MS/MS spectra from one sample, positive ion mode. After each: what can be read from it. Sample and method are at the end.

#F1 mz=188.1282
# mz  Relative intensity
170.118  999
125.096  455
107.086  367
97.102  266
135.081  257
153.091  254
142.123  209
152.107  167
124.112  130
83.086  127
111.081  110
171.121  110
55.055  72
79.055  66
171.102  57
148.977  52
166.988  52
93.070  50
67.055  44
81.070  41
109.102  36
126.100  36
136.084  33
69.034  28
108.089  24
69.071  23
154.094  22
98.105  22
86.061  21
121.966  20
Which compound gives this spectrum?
[M+H]+ of C9H17NO3; best candidate, uncertain: 9-amino-9-oxononanoic acid, NC(=O)CCCCCCCC(=O)O. Class: Fatty Acyls. Estimated probability 0.52. Retention 2.5 min.
Annotated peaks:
55.055 C4H7+ (loss of C5H11NO3)
67.055 C5H7+ (loss of C4H11NO3)
79.055 C6H7+ (loss of C3H11NO3)
81.070 C6H9+ (loss of C3H9NO3)
83.086 C6H11+ (loss of C3H7NO3)
93.070 C7H9+ (loss of C2H9NO3)
97.102 C7H13+ (loss of C2H5NO3)
107.086 C8H11+ (loss of CH7NO3)
111.081 C7H11O+ (loss of C2H7NO2)
124.112 C8H14N+ (loss of CH2O2 + H2O)
125.096 C8H13O+ (loss of CH5NO2)
135.081 C9H11O+ (loss of 2 H2O + NH3)
142.123 C8H16NO+ (loss of CH2O2)
152.107 C9H14NO+ (loss of 2 H2O)
153.091 C9H13O2+ (loss of H2O + NH3)
170.118 C9H16NO2+ (loss of H2O)
171.102 C9H15O3+ (loss of NH3)
Structure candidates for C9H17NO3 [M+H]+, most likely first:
9-amino-9-oxononanoic acid, NC(=O)CCCCCCCC(=O)O (0.52)
8-amino-7-oxononanoic acid, CC(N)C(=O)CCCCCC(=O)O (0.07)
8-amino-2-methyl-8-oxooctanoic acid, CC(CCCCCC(N)=O)C(=O)O (0.05)
other (0.36)

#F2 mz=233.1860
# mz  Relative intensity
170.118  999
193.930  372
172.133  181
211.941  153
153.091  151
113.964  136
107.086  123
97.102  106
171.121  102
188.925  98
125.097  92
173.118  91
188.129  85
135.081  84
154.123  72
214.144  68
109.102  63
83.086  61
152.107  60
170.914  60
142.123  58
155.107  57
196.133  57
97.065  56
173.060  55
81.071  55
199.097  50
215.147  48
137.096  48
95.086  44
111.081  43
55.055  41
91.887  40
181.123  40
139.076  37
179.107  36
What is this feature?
Tentative composition C11H25N2O3+. Another ion of the same compound would help confirm this. Estimated probability 0.86. Retention 2.5 min.
Annotated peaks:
55.055 C4H7+ (loss of C7H18N2O3)
81.071 C6H9+ (loss of C5H16N2O3)
83.086 C6H11+ (loss of C5H14N2O3)
95.086 C7H11+ (loss of C4H14N2O3)
97.065 C6H9O+ (loss of C5H16N2O2)
97.102 C7H13+ (loss of C4H12N2O3)
107.086 C8H11+ (loss of C3H14N2O3)
109.102 C8H13+ (loss of C3H12N2O3)
111.081 C7H11O+ (loss of C4H14N2O2)
125.097 C8H13O+ (loss of C3H12N2O2)
137.096 C9H13O+ (loss of C2H12N2O2)
142.123 C8H16NO+ (loss of C3H9NO2)
152.107 C9H14NO+ (loss of C2H11NO2)
154.123 C9H16NO+ (loss of C2H9NO2)
155.107 C9H15O2+ (loss of C2H10N2O)
170.118 C9H16NO2+ (loss of C2H9NO)
172.133 C9H18NO2+ (loss of C2H7NO)
173.118 C9H17O3+ (loss of C2H8N2)
188.129 C9H18NO3+ (loss of C2H7N)

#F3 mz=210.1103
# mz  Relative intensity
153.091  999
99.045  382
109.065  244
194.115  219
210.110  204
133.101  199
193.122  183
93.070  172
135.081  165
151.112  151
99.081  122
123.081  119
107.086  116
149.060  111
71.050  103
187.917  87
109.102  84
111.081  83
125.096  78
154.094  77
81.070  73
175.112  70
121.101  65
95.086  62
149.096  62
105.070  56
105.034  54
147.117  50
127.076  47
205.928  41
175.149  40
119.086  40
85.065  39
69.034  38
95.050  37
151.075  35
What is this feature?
Fragments with one fitting formula: 125.096 C8H13O+, 111.081 C7H11O+, 109.102 C8H13+, 99.081 C6H11O+, 99.045 C5H7O2+, 95.086 C7H11+, 81.070 C6H9+. Retention 2.5 min.

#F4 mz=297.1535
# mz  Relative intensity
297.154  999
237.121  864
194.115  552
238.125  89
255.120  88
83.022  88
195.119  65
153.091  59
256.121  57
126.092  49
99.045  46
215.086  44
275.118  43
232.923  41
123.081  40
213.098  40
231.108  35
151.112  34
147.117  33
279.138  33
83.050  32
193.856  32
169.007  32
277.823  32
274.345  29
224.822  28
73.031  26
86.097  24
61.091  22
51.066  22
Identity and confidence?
Fragments with one fitting formula: 153.091 C9H13O2+, 126.092 C7H12NO+. Retention 2.5 min.

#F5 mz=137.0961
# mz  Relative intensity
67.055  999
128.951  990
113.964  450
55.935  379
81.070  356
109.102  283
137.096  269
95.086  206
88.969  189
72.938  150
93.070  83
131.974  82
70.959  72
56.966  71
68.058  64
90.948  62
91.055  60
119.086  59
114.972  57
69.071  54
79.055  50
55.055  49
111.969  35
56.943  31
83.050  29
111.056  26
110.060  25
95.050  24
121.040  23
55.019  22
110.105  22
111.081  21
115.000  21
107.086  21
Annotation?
C9H13O+; most likely C9H12O as [M+H]+. No structure assigned. Much of the strong signal is not assigned to this ion. Retention 2.6 min.

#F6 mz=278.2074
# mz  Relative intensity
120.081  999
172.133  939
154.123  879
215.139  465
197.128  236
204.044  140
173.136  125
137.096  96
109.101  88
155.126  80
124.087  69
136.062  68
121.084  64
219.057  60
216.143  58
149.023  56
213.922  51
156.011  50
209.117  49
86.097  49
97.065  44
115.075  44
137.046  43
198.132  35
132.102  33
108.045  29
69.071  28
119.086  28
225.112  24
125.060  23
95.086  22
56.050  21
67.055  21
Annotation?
Candidate ion formulas, none certain: C12H28N3O4+ 0.54. If C12H28N3O4+: fragment formulas: 215.139 C10H19N2O3+, 197.128 C10H17N2O2+, 172.133 C9H18NO2+, 154.123 C9H16NO+, 137.096 C9H13O+, 124.087 C6H10N3+, 120.081 C8H10N+, 115.075 C6H11O2+, 109.101 C8H13+, 97.065 C6H9O+, 86.097 C5H12N+. Retention 2.6 min.

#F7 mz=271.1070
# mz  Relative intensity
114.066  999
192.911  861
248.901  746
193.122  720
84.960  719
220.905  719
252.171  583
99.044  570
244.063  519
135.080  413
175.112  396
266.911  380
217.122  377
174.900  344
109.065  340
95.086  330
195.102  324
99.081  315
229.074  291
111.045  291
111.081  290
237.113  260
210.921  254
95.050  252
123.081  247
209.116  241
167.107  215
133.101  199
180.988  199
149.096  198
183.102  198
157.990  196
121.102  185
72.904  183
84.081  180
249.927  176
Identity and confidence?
Fragments with one fitting formula: 149.096 C10H13O+, 135.080 C9H11O+, 133.101 C10H13+, 123.081 C8H11O+, 121.102 C9H13+, 114.066 C4H8N3O+, 111.081 C7H11O+, 111.045 C6H7O2+, 109.065 C7H9O+, 99.081 C6H11O+, 99.044 C5H7O2+, 95.086 C7H11+, 95.050 C6H7O+, 84.081 C5H10N+. Commonly read as 84.081 (lysine or pipecolate immonium), though other structures fit. Retention 2.6 min.

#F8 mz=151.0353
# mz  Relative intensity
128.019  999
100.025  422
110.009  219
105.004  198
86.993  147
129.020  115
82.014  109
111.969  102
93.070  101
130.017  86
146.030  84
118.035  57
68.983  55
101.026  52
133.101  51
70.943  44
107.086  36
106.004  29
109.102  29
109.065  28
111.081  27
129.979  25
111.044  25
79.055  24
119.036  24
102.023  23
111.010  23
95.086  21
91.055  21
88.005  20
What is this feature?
Reads as magnesium adduct ion (MgC5H7N2O2+). Estimated probability 0.79. Retention 2.6 min.

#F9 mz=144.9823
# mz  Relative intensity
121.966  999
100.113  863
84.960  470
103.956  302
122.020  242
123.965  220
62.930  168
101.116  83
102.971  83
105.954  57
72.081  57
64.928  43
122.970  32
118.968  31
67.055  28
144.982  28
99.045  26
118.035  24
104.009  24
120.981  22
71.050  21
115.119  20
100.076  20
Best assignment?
Likely inorganic or metal-containing ion. Estimated probability 0.80. Retention 2.6 min.

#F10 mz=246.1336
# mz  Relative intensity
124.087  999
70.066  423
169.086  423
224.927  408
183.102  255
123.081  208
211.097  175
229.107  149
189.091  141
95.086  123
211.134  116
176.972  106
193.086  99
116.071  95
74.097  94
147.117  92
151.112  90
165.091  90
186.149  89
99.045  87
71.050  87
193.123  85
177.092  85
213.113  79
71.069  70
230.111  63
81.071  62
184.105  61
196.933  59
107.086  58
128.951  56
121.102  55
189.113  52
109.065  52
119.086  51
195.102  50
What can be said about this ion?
Ion formula C11H20NO5+; adduct and structure open. Retention 2.6 min.

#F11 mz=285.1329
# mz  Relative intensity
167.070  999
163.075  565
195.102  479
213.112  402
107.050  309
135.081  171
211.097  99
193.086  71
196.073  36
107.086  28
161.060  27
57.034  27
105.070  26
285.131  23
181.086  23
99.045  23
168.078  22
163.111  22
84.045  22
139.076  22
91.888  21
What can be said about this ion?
C14H21O6+; most likely C14H20O6 as [M+H]+. No structure assigned. Estimated probability 0.83. Retention 2.6 min.
Annotated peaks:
107.050 C7H7O+ (loss of C7H14O5)
135.081 C9H11O+ (loss of C5H10O5)
163.075 C10H11O2+ (loss of C4H10O4)
167.070 C9H11O3+ (loss of C5H10O3)
193.086 C11H13O3+ (loss of C3H8O3)
195.102 C11H15O3+ (loss of C3H6O3)
211.097 C11H15O4+ (loss of C3H6O2)
213.112 C11H17O4+ (loss of C3H4O2)
285.131 precursor

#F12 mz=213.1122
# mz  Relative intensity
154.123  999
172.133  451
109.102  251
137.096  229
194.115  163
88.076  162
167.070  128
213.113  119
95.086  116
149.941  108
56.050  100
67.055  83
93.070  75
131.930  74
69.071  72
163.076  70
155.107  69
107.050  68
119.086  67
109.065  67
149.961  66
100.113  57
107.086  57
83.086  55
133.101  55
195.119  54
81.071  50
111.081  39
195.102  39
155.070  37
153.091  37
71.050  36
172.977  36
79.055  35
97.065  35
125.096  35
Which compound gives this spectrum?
C11H17O4+; most likely C11H16O4 as [M+H]+. No structure assigned. Much of the strong signal is not assigned to this ion. Retention 2.6 min.

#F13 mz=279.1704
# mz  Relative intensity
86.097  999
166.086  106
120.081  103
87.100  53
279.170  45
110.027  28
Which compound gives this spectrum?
Tentatively H-Leu-Phe-OH, CC(C)CC(N)C(=O)NC(Cc1ccccc1)C(=O)O or a related isomer (C15H22N2O3, [M+H]+). Class: Carboxylic acids and derivatives. Estimated probability 0.52. Retention 2.6 min.
Annotated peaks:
86.097 C5H12N+ (loss of C10H11NO3)
120.081 C8H10N+ (loss of C7H13NO3)
166.086 C9H12NO2+ (loss of C6H11NO)
279.170 precursor
Structure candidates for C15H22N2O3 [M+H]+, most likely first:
H-Leu-Phe-OH, CC(C)CC(N)C(=O)NC(Cc1ccccc1)C(=O)O (0.52)
H-Ile-Phe, CCC(C)C(N)C(=O)NC(Cc1ccccc1)C(=O)O (0.06)
other (0.42)

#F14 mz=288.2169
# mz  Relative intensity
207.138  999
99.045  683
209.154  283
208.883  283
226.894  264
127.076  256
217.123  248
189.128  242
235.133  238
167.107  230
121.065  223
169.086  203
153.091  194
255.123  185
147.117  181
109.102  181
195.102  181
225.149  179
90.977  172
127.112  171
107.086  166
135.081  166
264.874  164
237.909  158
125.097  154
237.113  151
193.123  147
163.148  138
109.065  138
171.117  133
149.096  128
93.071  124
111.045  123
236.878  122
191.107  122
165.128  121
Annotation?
C15H30NO4+; most likely C15H26O4 as [M+NH4]+. No structure assigned. Estimated probability 0.84. Retention 2.6 min.
Annotated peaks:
93.071 C7H9+ (loss of C8H21NO4)
99.045 C5H7O2+ (loss of C10H23NO2)
107.086 C8H11+ (loss of C7H19NO4)
109.065 C7H9O+ (loss of C8H21NO3)
109.102 C8H13+ (loss of C7H17NO4)
111.045 C6H7O2+ (loss of C9H23NO2)
121.065 C8H9O+ (loss of C7H21NO3)
125.097 C8H13O+ (loss of C7H17NO3)
127.076 C7H11O2+ (loss of C8H19NO2)
127.112 C8H15O+ (loss of C7H15NO3)
135.081 C9H11O+ (loss of C6H19NO3)
147.117 C11H15+ (loss of C4H15NO4)
149.096 C10H13O+ (loss of C5H17NO3)
153.091 C9H13O2+ (loss of C6H17NO2)
163.148 C12H19+ (loss of C3H11NO4)
171.117 C13H15+ (loss of C2H15NO4)
189.128 C13H17O+ (loss of C2H13NO3)
193.123 C12H17O2+ (loss of C3H13NO2)
207.138 C13H19O2+ (loss of C2H11NO2)
209.154 C13H21O2+ (loss of C2H9NO2)
225.149 C13H21O3+ (loss of C2H9NO)

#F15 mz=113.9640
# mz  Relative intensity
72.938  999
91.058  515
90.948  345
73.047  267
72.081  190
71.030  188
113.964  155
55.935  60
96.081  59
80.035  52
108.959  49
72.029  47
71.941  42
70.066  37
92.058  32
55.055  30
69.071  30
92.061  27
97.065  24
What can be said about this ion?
Reads as iron adduct ion (FeC2H4NO+). Estimated probability 0.97. Retention 2.6 min.

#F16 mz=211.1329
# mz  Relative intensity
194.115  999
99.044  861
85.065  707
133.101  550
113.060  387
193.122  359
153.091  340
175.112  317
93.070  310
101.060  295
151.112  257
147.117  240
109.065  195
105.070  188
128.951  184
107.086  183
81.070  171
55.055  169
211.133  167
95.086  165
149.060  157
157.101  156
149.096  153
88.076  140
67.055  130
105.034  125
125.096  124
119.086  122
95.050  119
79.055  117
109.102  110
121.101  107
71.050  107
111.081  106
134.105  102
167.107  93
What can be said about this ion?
C12H19O3+; most likely C12H18O3 as [M+H]+. No structure assigned. Estimated probability 0.92. Retention 2.6 min.
Annotated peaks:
55.055 C4H7+ (loss of C8H12O3)
67.055 C5H7+ (loss of C7H12O3)
71.050 C4H7O+ (loss of C8H12O2)
79.055 C6H7+ (loss of C6H12O3)
81.070 C6H9+ (loss of C6H10O3)
85.065 C5H9O+ (loss of C7H10O2)
93.070 C7H9+ (loss of C5H10O3)
95.050 C6H7O+ (loss of C6H12O2)
95.086 C7H11+ (loss of C5H8O3)
99.044 C5H7O2+ (loss of C7H12O)
101.060 C5H9O2+ (loss of C7H10O)
105.034 C7H5O+ (loss of C5H14O2)
105.070 C8H9+ (loss of C4H10O3)
107.086 C8H11+ (loss of C4H8O3)
109.065 C7H9O+ (loss of C5H10O2)
109.102 C8H13+ (loss of C4H6O3)
111.081 C7H11O+ (loss of C5H8O2)
113.060 C6H9O2+ (loss of C6H10O)
119.086 C9H11+ (loss of C3H8O3)
121.101 C9H13+ (loss of C3H6O3)
125.096 C8H13O+ (loss of C4H6O2)
133.101 C10H13+ (loss of C2H6O3)
147.117 C11H15+ (loss of CH2O2 + H2O)
149.060 C9H9O2+ (loss of C3H10O)
149.096 C10H13O+ (loss of C2H6O2)
151.112 C10H15O+ (loss of C2H4O2)
153.091 C9H13O2+ (loss of C3H6O)
157.101 C12H13+ (loss of 3 H2O)
167.107 C10H15O2+ (loss of C2H4O)
175.112 C12H15O+ (loss of 2 H2O)
193.122 C12H17O2+ (loss of H2O)
211.133 precursor

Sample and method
Species: Homo sapiens
Acquired on: Q Exactive
Study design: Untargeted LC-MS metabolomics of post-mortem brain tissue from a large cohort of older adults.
Sample: material: brain tissue
Dataset: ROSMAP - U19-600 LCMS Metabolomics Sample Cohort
